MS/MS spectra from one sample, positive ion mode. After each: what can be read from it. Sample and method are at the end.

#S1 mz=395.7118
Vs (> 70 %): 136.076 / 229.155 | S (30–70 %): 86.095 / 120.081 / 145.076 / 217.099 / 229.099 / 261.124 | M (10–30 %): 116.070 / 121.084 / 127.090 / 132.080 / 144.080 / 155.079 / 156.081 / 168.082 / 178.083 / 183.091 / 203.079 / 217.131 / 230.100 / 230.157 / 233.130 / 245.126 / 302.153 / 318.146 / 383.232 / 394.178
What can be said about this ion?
Small ions: 120.081 C8H10N+, 116.070 C5H10NO2+, 86.095 C5H12N+. Often a marker: 120.081 (phenylalanine immonium), 86.095 (leucine or isoleucine immonium); isomers are possible. Retention time: 164 s.

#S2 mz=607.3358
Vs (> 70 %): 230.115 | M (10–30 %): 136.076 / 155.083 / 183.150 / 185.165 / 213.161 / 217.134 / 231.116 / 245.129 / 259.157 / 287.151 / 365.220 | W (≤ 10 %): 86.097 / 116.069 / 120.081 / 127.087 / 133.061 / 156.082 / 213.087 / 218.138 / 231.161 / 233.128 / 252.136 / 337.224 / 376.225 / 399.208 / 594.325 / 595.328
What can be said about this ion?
Small ions: 120.081 C8H10N+, 86.097 C5H12N+. Retention time: 166 s.

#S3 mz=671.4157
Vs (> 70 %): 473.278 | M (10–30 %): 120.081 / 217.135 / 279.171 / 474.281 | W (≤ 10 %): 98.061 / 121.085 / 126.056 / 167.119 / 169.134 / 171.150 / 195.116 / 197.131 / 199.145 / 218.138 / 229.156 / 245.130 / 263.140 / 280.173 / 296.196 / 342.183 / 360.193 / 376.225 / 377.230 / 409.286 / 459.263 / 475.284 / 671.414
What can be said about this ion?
Tentatively CC(C)CC(NC(=O)C(Cc1ccccc1)NC(=O)C1CCCN1C(=O)C1CCCN1C(=O)C(NC(=O)C(N)C(C)C)C(C)C)C(=O)O or a related isomer (C35H54N6O7, [M+H]+). Likely class: Polypeptides. (p = 0.58). Retention time: 168 s.
Structure candidates for C35H54N6O7 [M+H]+, most likely first: CC(C)CC(NC(=O)C(Cc1ccccc1)NC(=O)C1CCCN1C(=O)C1CCCN1C(=O)C(NC(=O)C(N)C(C)C)C(C)C)C(=O)O: 0.58 | CCC(C)C(NC(=O)C(Cc1ccccc1)NC(=O)C1CCCN1C(=O)C1CCCN1C(=O)C(NC(=O)C(N)C(C)C)C(C)C)C(=O)O (in silico): 0.05 | other: 0.37
Peak formulas, by exact mass: m/z 120.081 C8H10N+ | m/z 217.135 C13H17N2O+ | m/z 473.278 C25H37N4O5+ | m/z 671.414 precursor

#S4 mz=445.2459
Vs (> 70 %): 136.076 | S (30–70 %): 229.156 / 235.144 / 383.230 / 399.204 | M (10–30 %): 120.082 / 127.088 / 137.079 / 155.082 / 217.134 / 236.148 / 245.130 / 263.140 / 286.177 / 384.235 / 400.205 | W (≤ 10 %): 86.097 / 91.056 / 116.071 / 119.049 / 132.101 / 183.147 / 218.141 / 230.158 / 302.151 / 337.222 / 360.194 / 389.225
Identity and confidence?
Neutral losses: C2H6O to 399.204. Small ions: 127.088 C6H11N2O+, 116.071 C5H10NO2+, 86.097 C5H12N+. Retention time: 169 s.

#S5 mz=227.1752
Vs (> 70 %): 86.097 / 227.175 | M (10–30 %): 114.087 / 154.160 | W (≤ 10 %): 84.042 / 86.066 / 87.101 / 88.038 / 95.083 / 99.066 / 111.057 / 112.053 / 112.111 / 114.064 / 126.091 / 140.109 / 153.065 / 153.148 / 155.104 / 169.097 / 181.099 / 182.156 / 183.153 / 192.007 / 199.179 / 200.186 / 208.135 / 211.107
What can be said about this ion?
Ion C12H23N2O2+, likely [M+H]+ of C12H22N2O2; structure open. Likely class: Carboxylic acids and derivatives. This scan alone may not settle the call. (p = 0.71). Retention time: 171 s.
Structure candidates for C12H22N2O2 [M+H]+, most likely first: Cyclo(L-leucyl-leucyl), CC(C)CC1NC(=O)C(CC(C)C)NC1=O: 0.40 | Cyclo-(Leu-Ile), CCC(C)C1N=C(O)C(CC(C)C)N=C1O: 0.09 | cyclo(L-isoleucyl-isoleucyl), CCC(C)C1NC(=O)C(C(C)CC)NC1=O: 0.05 | other: 0.46
Peak formulas, by exact mass: m/z 86.097 C5H12N+ | m/z 111.057 C5H7N2O+ | m/z 112.111 C7H14N+ | m/z 126.091 C7H12NO+ | m/z 154.160 C10H20N+ (loss of C2H3NO2) | m/z 199.179 C11H23N2O+ (loss of CO) | m/z 227.175 precursor

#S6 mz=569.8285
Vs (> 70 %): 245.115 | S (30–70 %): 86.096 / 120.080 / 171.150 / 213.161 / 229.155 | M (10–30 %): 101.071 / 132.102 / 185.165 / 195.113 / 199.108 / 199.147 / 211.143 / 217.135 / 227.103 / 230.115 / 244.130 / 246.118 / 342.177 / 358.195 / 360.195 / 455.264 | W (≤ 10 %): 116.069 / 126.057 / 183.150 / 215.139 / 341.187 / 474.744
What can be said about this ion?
Small ions: 116.069 C5H10NO2+, 101.071 C4H9N2O+, 86.096 C5H12N+. Often a marker: 86.096 (leucine or isoleucine immonium); isomers are possible. Retention time: 171 s.

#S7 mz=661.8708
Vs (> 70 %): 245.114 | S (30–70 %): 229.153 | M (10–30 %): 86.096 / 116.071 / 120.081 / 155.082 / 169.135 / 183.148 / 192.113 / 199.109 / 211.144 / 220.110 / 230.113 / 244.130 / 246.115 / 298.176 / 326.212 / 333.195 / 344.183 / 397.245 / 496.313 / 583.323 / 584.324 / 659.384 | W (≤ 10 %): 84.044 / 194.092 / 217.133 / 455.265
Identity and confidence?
Small ions: 169.135 C9H17N2O+, 120.081 C8H10N+, 116.071 C5H10NO2+, 86.096 C5H12N+. Often a marker: 120.081 (phenylalanine immonium), 86.096 (leucine or isoleucine immonium); isomers are possible. Retention time: 171 s.

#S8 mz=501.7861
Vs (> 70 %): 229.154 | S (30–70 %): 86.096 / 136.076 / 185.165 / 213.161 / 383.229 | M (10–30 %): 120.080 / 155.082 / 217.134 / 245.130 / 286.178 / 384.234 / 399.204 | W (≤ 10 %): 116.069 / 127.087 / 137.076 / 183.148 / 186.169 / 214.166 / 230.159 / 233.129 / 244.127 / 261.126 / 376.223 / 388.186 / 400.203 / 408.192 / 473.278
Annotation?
Small ions: 116.069 C5H10NO2+, 86.096 C5H12N+. Often a marker: 86.096 (leucine or isoleucine immonium); isomers are possible. Retention time: 172 s.

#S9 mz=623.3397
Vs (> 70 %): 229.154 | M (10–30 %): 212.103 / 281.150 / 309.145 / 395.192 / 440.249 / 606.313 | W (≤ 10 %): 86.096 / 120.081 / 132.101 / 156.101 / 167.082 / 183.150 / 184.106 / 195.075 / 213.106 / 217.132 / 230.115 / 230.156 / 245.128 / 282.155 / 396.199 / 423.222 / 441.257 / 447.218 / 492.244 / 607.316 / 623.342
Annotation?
Ion C29H47N6O9+, likely [M+H]+ of C29H46N6O9; structure open. (p = 0.80). Retention time: 173 s.
Peak formulas, by exact mass: m/z 86.096 C5H12N+ | m/z 120.081 C8H10N+ | m/z 156.101 C8H14NO2+ | m/z 167.082 C8H11N2O2+ | m/z 212.103 C9H14N3O3+ | m/z 229.154 C11H21N2O3+ | m/z 395.192 C18H27N4O6+ | m/z 606.313 C29H44N5O9+ (loss of NH3) | m/z 623.342 precursor

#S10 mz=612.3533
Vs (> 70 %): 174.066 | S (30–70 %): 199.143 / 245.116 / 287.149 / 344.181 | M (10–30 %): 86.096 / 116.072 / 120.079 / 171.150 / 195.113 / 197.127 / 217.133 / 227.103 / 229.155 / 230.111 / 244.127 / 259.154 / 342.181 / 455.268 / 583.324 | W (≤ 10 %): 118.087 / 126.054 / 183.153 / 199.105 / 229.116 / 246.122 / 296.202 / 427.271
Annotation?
Small ions: 118.087 C5H12NO2+, 86.096 C5H12N+. Retention time: 174 s.

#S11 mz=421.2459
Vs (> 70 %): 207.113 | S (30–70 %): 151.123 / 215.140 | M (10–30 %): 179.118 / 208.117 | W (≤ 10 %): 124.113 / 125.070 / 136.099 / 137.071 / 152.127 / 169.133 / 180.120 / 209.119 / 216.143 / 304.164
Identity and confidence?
Ion C21H33N4O5+, likely [M+H]+ of C21H32N4O5; structure open. Likely class: Carboxylic acids and derivatives. (p = 0.84). Retention time: 175 s.
Peak formulas, by exact mass: m/z 151.123 C9H15N2+ | m/z 179.118 C10H15N2O+ | m/z 207.113 C11H15N2O2+ | m/z 215.140 C10H19N2O3+

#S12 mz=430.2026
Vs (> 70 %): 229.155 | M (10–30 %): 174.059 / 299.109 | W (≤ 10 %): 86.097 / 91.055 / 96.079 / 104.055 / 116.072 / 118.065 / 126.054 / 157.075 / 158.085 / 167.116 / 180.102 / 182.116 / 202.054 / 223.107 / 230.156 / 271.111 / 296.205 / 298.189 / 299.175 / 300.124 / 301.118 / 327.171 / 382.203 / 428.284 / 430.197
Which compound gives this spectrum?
Ion C19H32N3O6S+, likely [M+H]+ of C19H31N3O6S; structure open. (p = 0.88). Retention time: 176 s.
Peak formulas, by exact mass: m/z 174.059 C7H12NO2S+ | m/z 202.054 C8H12NO3S+ | m/z 229.155 C11H21N2O3+ | m/z 271.111 C12H19N2O3S+ | m/z 299.109 C18H19O2S+ | m/z 430.197 precursor

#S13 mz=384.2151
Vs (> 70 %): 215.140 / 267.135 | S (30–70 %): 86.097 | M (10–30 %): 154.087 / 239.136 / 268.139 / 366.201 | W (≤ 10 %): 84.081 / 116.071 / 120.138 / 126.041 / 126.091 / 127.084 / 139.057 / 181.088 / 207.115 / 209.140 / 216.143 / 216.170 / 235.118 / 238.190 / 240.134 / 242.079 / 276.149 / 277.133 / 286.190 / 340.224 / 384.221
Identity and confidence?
Ranked ion formulas (unconfirmed): C18H30N3O6+ (92% of fragment height). Neutral losses: H2O to 366.201. Small ions: 154.087 C8H12NO2+, 116.071 C5H10NO2+, 86.097 C5H12N+, 84.081 C5H10N+. Often a marker: 86.097 (leucine or isoleucine immonium); isomers are possible. Retention time: 176 s.

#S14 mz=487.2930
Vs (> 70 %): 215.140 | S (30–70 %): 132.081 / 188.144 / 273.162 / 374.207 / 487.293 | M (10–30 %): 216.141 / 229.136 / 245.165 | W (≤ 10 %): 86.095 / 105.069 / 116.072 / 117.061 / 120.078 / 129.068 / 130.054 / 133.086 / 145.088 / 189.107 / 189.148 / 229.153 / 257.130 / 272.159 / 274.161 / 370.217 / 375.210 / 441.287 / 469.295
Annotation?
Ion C26H39N4O5+, likely [M+H]+ of C26H38N4O5; structure open. (p = 0.76). Retention time: 178 s.
Peak formulas, by exact mass: m/z 86.095 C5H12N+ | m/z 105.069 C8H9+ | m/z 116.072 C5H10NO2+ | m/z 129.068 C10H9+ | m/z 132.081 C9H10N+ | m/z 188.144 C13H18N+ | m/z 215.140 C10H19N2O3+ | m/z 229.153 C11H21N2O3+ | m/z 245.165 C15H21N2O+ | m/z 272.159 C12H22N3O4+ | m/z 273.162 C16H21N2O2+ | m/z 274.161 C13H24NO5+ | m/z 487.293 precursor

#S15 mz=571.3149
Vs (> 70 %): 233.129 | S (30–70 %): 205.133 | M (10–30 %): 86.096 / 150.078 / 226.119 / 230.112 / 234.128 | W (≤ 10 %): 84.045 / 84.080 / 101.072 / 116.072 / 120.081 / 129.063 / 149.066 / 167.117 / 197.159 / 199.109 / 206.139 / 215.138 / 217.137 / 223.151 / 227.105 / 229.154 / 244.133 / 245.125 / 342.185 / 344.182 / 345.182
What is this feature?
Small ions: 101.072 C4H9N2O+, 86.096 C5H12N+, 84.045 C4H6NO+. Retention time: 182 s.

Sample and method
Organism listed for the study: Escherichia coli
Mass spectrometer: maXis 4G
Sample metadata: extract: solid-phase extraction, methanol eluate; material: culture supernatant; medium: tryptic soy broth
Project: AMG Bloom Attack
Tags: bacteria, cultures, bloom
